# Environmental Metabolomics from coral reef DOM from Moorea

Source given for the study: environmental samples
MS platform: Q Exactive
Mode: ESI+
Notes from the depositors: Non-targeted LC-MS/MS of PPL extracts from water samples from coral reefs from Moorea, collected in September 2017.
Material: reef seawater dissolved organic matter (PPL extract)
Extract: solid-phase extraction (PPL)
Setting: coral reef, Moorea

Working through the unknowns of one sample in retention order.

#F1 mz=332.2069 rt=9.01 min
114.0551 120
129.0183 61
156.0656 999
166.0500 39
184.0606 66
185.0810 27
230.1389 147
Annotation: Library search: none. No formula scored well. Low-mass fragments fit 156.0656 C7H10NO3+, 129.0183 C5H5O4+, 114.0551 C5H8NO2+.

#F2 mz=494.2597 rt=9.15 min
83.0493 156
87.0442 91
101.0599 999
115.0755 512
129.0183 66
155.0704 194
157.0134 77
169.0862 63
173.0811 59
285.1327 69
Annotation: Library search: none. No formula scored well. Low-mass fragments fit 173.0811 C8H13O4+, 169.0862 C9H13O3+, 157.0134 C6H5O5+, 155.0704 C8H11O3+, 129.0183 C5H5O4+, 115.0755 C6H11O2+, 101.0599 C5H9O2+, 87.0442 C4H7O2+, 83.0493 C5H7O+.

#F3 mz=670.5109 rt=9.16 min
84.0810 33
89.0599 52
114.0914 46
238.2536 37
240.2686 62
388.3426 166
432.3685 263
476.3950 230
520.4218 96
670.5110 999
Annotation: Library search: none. No formula scored well. Low-mass fragments fit 114.0914 C6H12NO+, 89.0599 C4H9O2+, 84.0810 C5H10N+. Often a marker: 89.0599 (polyethylene glycol unit); isomers are possible.

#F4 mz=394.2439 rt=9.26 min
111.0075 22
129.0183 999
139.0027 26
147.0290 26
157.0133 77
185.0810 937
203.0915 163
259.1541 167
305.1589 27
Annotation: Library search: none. No formula scored well. Low-mass fragments fit 157.0133 C6H5O5+, 129.0183 C5H5O4+.

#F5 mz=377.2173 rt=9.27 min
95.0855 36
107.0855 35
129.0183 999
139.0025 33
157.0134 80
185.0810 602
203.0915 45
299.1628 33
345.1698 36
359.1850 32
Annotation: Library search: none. No formula scored well. Low-mass fragments fit 157.0134 C6H5O5+, 129.0183 C5H5O4+.

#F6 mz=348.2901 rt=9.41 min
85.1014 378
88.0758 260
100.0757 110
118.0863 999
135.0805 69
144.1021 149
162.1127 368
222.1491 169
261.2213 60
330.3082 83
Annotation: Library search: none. No formula scored well. Low-mass fragments fit 144.1021 C7H14NO2+, 135.0805 C9H11O+, 118.0863 C5H12NO2+, 100.0757 C5H10NO+, 88.0758 C4H10NO+, 85.1014 C6H13+.

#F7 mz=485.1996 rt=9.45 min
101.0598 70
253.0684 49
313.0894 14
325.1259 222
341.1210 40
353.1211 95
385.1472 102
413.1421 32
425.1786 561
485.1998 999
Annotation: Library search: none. No formula scored well. Low-mass fragments fit 101.0598 C5H9O2+.

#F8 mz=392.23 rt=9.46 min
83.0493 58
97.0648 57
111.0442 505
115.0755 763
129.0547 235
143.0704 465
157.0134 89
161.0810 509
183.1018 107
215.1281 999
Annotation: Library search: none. No formula scored well. Low-mass fragments fit 161.0810 C7H13O4+, 157.0134 C6H5O5+, 143.0704 C7H11O3+, 129.0547 C6H9O3+, 115.0755 C6H11O2+, 111.0442 C6H7O2+, 97.0648 C6H9O+, 83.0493 C5H7O+.
